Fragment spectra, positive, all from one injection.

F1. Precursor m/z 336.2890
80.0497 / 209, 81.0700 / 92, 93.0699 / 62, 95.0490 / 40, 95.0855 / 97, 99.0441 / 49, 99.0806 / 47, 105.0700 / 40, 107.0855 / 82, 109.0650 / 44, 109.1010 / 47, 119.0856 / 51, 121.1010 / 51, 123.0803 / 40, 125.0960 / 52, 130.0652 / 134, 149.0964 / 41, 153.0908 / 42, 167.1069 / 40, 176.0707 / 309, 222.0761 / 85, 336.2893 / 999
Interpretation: Peaks explained: 107.0855 C8H11+, 95.0855 C7H11+, 93.0699 C7H9+, 81.0700 C6H9+. Ion formula probably C21H38NO2+. RT 182 s.

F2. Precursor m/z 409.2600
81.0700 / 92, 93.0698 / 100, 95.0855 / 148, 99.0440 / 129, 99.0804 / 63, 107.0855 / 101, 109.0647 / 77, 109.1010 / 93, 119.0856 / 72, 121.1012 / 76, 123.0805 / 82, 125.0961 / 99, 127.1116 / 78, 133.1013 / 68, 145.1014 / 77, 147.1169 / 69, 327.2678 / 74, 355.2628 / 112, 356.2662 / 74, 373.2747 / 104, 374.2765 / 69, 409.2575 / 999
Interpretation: Ion formula probably C23H37O6+. This scan alone may not settle the call. RT 218 s.

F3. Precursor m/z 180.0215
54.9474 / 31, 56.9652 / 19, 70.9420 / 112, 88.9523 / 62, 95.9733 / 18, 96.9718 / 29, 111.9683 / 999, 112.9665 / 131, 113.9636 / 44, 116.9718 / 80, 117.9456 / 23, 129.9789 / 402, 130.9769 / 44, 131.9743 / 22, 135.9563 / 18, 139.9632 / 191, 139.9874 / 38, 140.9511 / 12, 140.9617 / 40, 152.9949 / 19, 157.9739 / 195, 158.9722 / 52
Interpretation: Reads as inorganic or metal-containing ion. RT 501 s.

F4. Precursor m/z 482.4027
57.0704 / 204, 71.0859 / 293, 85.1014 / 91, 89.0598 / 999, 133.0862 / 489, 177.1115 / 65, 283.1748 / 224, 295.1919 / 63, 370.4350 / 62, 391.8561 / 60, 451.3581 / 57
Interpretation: C25H56NO7+; most likely C25H52O7 as [M+NH4]+. No structure assigned. Likely class: Organooxygen compounds. RT 375 s.
Candidates for C25H52O7 [M+NH4]+, with the chance of each: CCCCCCCCCCCCCOCCOCCOCCOCCOCCOCCO (0.28); CCCCCCCCCCCC(C)OCCOCCOCCOCCOCCOCCO (in silico) (0.06); something else (0.66)

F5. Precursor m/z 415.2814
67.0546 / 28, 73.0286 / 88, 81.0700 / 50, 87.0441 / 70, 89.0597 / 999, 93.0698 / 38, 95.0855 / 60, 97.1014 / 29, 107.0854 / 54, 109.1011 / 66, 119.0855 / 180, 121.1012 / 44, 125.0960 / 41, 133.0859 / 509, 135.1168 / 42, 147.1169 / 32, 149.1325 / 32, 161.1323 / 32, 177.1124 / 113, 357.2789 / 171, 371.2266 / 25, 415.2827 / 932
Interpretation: Ion formula probably C24H40NaO4+. This scan alone may not settle the call. RT 239 s.

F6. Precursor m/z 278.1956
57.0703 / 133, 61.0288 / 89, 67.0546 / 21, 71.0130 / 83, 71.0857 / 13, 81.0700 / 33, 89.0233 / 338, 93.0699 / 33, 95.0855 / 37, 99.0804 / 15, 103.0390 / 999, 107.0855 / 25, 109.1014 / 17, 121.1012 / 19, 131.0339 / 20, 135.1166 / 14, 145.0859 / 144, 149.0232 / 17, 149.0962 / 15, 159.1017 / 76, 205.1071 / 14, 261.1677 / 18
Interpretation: Fragments: 145.0859 C7H13O3+, 103.0390 C4H7O3+, 89.0233 C3H5O3+. C13H28NO5+; most likely C13H24O5 as [M+NH4]+. No structure assigned. RT 254 s.

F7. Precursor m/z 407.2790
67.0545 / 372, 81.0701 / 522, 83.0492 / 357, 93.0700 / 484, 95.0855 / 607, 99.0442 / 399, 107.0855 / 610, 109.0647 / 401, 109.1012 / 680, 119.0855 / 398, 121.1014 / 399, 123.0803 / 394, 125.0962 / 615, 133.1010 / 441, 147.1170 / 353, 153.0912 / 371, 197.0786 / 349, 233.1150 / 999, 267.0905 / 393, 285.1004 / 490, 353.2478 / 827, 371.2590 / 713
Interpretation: Main product ions: 371.2590 C24H35O3+, 353.2478 C24H33O2+. C24H39O5+; most likely C24H38O5 as [M+H]+. No structure assigned. RT 195 s.
Candidates for C24H38O5 [M+H]+, with the chance of each: 3-alpha-7-beta-12-keto, CC(CCC(=O)O)C1CCC2C3C(O)CC4CC(O)CCC4(C)C3CC(=O)C12C (0.12); 3alpha,9alpha-Dihydroxy-11-oxo-5beta-cholan-24-oic Acid, CC(CCC(=O)O)C1CCC2C3CCC4CC(O)CCC4(C)C3(O)C(=O)CC12C (0.03); something else (0.85)

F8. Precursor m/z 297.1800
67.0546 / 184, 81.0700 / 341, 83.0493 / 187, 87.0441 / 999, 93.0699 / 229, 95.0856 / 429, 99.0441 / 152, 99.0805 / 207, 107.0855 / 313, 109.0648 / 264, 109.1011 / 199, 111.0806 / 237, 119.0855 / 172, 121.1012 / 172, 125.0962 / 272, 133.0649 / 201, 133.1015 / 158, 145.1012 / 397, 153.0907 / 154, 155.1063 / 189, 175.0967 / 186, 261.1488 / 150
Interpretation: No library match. No formula scored well. Low-mass fragments fit 145.1012 C11H13+, 95.0856 C7H11+, 87.0441 C4H7O2+. RT 193 s.

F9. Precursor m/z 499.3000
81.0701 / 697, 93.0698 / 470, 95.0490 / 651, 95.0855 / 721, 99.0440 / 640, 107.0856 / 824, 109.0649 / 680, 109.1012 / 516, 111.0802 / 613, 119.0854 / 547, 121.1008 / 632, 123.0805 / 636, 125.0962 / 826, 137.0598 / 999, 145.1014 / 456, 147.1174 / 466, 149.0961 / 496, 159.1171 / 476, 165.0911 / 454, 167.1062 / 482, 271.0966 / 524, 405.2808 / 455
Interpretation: Ion formula probably C25H43N2O8+. Another ion of the same compound would help confirm this. RT 168 s.

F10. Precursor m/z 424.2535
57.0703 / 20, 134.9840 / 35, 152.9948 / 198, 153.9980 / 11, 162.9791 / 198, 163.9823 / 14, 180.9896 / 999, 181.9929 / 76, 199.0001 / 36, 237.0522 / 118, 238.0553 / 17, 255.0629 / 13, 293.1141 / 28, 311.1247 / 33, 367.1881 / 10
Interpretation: Ion formula probably C20H40O7P+. What was isolated is the M+1 isotope of that ion. RT 300 s.

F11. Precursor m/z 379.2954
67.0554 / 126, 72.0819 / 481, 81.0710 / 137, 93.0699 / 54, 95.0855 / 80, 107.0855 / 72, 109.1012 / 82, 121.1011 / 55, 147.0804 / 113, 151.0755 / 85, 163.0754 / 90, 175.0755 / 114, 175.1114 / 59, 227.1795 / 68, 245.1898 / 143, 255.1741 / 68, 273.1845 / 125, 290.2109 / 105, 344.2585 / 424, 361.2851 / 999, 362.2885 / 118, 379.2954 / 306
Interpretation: Fragments: 361.2851 C22H37N2O2+, 344.2585 C22H34NO2+, 245.1898 C17H25O+, 175.0755 C11H11O2+. C22H39N2O3+; most likely C22H38N2O3 as [M+H]+. No structure assigned. RT 190 s.

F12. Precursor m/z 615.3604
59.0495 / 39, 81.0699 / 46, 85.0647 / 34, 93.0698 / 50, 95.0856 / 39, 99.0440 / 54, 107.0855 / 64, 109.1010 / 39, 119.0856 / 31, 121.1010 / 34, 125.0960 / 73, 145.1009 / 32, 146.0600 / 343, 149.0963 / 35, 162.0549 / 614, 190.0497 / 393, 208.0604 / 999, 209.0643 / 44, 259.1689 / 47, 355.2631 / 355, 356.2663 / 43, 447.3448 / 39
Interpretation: Fragment formulas: 355.2631 C24H35O2+, 208.0604 C10H10NO4+, 190.0497 C10H8NO3+, 162.0549 C9H8NO2+, 146.0600 C9H8NO+, 125.0960 C8H13O+. Ion formula probably C34H51N2O8+. RT 232 s.

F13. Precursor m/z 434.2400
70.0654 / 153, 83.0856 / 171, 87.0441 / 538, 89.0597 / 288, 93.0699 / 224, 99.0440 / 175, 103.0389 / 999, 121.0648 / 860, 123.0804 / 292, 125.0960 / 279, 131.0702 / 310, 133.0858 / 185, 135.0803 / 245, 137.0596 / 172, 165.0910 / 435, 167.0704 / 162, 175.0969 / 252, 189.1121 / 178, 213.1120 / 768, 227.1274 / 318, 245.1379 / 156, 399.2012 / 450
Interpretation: C20H36NO9+; most likely C20H32O9 as [M+NH4]+. No structure assigned. This scan alone may not settle the call. RT 172 s.

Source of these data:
Source given for the study: environmental samples
Instrument: Q Exactive
Preparation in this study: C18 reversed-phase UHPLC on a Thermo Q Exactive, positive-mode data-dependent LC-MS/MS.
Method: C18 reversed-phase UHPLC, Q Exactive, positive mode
Data set: EMP 500 Metabolomics
Repository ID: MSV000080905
